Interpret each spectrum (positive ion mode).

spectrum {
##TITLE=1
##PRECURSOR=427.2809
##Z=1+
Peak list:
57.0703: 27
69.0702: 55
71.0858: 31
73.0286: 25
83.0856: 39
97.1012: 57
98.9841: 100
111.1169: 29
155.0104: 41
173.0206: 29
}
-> Best ion formula, uncertain: C25H40NaO4+. This ion alone may not settle the call. (p = 0.89). Observed at 4.8 min.
Peaks: 57.0703: C4H9+; 69.0702: C5H9+; 71.0858: C5H11+; 73.0286: C3H5O2+; 83.0856: C6H11+; 97.1012: C7H13+; 111.1169: C8H15+; 173.0206: C8H6NaO3+

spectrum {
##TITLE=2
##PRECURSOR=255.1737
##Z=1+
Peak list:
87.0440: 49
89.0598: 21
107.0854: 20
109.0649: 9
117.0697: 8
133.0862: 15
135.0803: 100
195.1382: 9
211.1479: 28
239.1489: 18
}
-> Best ion formula, uncertain: C18H23O+. (p = 0.78). Observed at 4.8 min.
Peaks: 107.0854: C8H11+; 109.0649: C7H9O+; 117.0697: C9H9+; 135.0803: C9H11O+; 211.1479: C16H19+

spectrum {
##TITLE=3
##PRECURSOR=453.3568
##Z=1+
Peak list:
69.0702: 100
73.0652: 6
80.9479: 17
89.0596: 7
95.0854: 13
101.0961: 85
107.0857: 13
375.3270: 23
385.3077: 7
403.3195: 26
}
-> Best ion formula, uncertain: C27H49O5+. (p = 0.86). Observed at 5.1 min.
Peaks: 69.0702: C5H9+; 73.0652: C4H9O+; 95.0854: C7H11+; 101.0961: C6H13O+; 107.0857: C8H11+; 375.3270: C25H43O2+; 403.3195: C26H43O3+

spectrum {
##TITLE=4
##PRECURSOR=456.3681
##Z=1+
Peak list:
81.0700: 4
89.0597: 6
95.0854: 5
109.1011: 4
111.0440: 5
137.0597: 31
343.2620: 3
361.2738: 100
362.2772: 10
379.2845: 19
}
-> Ion C26H50NO5+, likely [M+NH4]+ of C26H46O5; structure open. (p = 0.78). Observed at 5.3 min.
Peaks: 81.0700: C6H9+; 95.0854: C7H11+; 111.0440: C6H7O2+; 137.0597: C8H9O2+; 361.2738: C23H37O3+; 379.2845: C23H39O4+

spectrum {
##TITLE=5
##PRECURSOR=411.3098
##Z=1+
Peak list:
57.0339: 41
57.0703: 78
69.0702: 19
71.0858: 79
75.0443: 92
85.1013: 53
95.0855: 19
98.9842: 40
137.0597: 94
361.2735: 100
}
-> Ion C24H43O5+, likely [M+H]+ of C24H42O5; structure open. (p = 0.85). Observed at 5.3 min.
Peaks: 57.0339: C3H5O+; 57.0703: C4H9+; 69.0702: C5H9+; 71.0858: C5H11+; 75.0443: C3H7O2+; 85.1013: C6H13+; 95.0855: C7H11+; 137.0597: C8H9O2+; 361.2735: C23H37O3+

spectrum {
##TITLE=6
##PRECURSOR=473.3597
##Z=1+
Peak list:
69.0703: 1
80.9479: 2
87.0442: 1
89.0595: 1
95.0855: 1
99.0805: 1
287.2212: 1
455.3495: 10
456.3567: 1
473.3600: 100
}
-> Mass differences fit H2O to 455.3495. Formula candidates: C30H49O4+ (score 0.73, explains 72%); C25H49N2O6+ (score 0.13, explains 73%); C28H50NaO4+ (score 0.12, explains 77%). Under C30H49O4+: fragments: 455.3495 C30H47O3+, 287.2212 C16H31O4+, 99.0805 C6H11O+, 95.0855 C7H11+, 87.0442 C4H7O2+, 69.0703 C5H9+. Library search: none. Observed at 5.4 min.

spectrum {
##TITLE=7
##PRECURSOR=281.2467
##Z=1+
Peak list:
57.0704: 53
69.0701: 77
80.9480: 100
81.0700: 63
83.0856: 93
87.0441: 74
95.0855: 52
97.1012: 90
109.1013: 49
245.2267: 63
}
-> Composition C18H33O2+; not identified further. (p = 1.00). Observed at 5.5 min.
Peaks: 57.0704: C4H9+; 69.0701: C5H9+; 81.0700: C6H9+; 83.0856: C6H11+; 87.0441: C4H7O2+; 95.0855: C7H11+; 97.1012: C7H13+; 109.1013: C8H13+; 245.2267: C18H29+

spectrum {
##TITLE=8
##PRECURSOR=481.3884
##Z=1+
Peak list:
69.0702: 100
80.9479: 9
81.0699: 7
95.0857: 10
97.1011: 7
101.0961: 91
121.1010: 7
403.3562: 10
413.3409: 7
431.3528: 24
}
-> Best ion formula, uncertain: C29H53O5+. (p = 0.51). Observed at 5.5 min.
Peaks: 69.0702: C5H9+; 81.0699: C6H9+; 95.0857: C7H11+; 97.1011: C7H13+; 101.0961: C6H13O+; 121.1010: C9H13+; 403.3562: C27H47O2+; 413.3409: C28H45O2+; 431.3528: C28H47O3+

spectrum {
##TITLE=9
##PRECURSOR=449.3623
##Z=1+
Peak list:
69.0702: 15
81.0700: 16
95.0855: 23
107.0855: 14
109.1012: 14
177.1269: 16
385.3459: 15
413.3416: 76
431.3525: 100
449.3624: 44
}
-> Ion C28H49O4+, likely [M+H]+ of C28H48O4; structure open. This scan alone may not settle the call. (p = 0.78). Observed at 5.5 min.
Peaks: 69.0702: C5H9+; 81.0700: C6H9+; 95.0855: C7H11+; 107.0855: C8H11+; 109.1012: C8H13+; 177.1269: C12H17O+; 385.3459: C27H45O+; 413.3416: C28H45O2+; 431.3525: C28H47O3+; 449.3624: C28H49O4+ (precursor)
Ranked candidates for C28H48O4 [M+H]+: 0.05 CC(C)C(C)CCC(C)C1CCC2C3C(CCC12C)C1(C)CCC(O)CC1(O)C3C(=O)O; 0.04 CC(C)C(C)CCC(C)C1CCC2C(CC(=O)O)C(C3(C)CCC(O)CC3=O)CCC12C; 0.03 CC(C)C(C)CCC(C)C1CCC2C3CC(=O)OC4(O)CC(O)CCC4(C)C3CCC12C (in silico); 0.88 not listed

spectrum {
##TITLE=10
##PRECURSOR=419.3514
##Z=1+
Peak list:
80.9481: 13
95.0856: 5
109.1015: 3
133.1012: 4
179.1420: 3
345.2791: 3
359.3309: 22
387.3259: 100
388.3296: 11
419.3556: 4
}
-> Ion C27H47O3+, likely [M+H]+ of C27H46O3; structure open. (p = 0.84). Observed at 5.6 min.
Peaks: 95.0856: C7H11+; 133.1012: C10H13+; 359.3309: C25H43O+; 387.3259: C26H43O2+; 419.3556: C27H47O3+ (precursor)
Ranked candidates for C27H46O3 [M+H]+: 0.10 COC(=O)CCC1(C)C(=O)CCC2C1CCC1(C)C(C(C)CCCC(C)C)CCC21; 0.07 CCCCCc1oc(C=CCCCCCCCCCCCCC(=O)OC)c(C)c1C (in silico); 0.04 COC(=O)C1C(C2(C)CCCCC2=O)CCC2(C)C(C(C)CCCC(C)C)CCC12; 0.79 not listed

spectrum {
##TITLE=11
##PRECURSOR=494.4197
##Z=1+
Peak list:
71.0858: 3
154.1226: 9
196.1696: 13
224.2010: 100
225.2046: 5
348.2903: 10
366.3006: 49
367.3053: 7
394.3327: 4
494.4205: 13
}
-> Best ion formula, uncertain: C30H56NO4+. (p = 0.79). Observed at 5.8 min.
Peaks: 154.1226: C9H16NO+; 196.1696: C12H22NO+; 224.2010: C14H26NO+; 348.2903: C22H38NO2+; 366.3006: C22H40NO3+; 494.4205: C30H56NO4+ (precursor)

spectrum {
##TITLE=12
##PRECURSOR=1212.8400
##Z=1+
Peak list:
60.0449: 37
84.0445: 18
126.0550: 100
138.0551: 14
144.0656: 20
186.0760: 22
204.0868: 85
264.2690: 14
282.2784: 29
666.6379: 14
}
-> [M+H]+ of C62H118N2O20; a weak lead is CCCCCCCCCCCCCCCCCCCCCCC(O)C(=O)NC(COC1OC(CO)C(O)C(OC2OC(CO)C(O)C(O)C2NC(C)=O)C1OC1OC(CO)C(O)C(O)C1O)C(O)C(O)CCCCCCCCCCCCCC or something close to it. The selected precursor is its M+1 isotope peak. (p = 0.51). Observed at 5.9 min.

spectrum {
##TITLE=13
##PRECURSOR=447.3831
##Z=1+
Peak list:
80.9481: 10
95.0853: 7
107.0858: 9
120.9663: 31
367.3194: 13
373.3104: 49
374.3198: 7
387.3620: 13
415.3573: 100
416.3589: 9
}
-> Best ion formula, uncertain: C29H51O3+. (p = 0.79). Observed at 5.9 min.
Peaks: 95.0853: C7H11+; 107.0858: C8H11+; 367.3194: C23H43O3+; 373.3104: C25H41O2+; 387.3620: C27H47O+; 415.3573: C28H47O2+

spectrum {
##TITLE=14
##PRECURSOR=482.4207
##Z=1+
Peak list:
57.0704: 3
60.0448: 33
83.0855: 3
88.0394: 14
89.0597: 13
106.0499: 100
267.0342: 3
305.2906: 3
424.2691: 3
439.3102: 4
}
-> Formula candidates: C29H56NO4+ (score 0.64, explains 75%). Under C29H56NO4+: main product ions: 106.0499 C3H8NO3+, 88.0394 C3H6NO2+, 60.0448 C2H6NO+. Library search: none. Observed at 6.4 min.

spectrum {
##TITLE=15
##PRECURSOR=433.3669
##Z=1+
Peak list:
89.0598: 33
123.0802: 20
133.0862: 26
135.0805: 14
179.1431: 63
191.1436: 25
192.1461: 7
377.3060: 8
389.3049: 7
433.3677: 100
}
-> Best ion formula, uncertain: C28H49O3+. (p = 0.81). Observed at 6.6 min.
Peaks: 123.0802: C8H11O+; 135.0805: C9H11O+; 179.1431: C12H19O+; 191.1436: C13H19O+; 377.3060: C24H41O3+; 389.3049: C25H41O3+; 433.3677: C28H49O3+ (precursor)

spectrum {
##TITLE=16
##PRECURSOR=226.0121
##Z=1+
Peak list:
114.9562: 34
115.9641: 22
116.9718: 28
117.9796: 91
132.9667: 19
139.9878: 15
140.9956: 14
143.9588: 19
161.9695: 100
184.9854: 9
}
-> Reads as inorganic or metal-containing ion. (p = 0.80). Observed at 8.2 min.

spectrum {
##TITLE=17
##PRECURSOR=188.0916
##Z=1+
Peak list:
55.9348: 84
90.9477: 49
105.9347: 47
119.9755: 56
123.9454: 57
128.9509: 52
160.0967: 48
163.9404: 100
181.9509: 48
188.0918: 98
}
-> Mass differences fit CO to 160.0967. No formula scored well. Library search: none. Observed at 8.6 min.

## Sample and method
Source given for the study: environmental samples
Acquired on: Q Exactive
Preparation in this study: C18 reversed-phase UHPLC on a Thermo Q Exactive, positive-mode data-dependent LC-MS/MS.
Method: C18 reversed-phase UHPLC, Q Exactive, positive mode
Study: EMP 500 Metabolomics
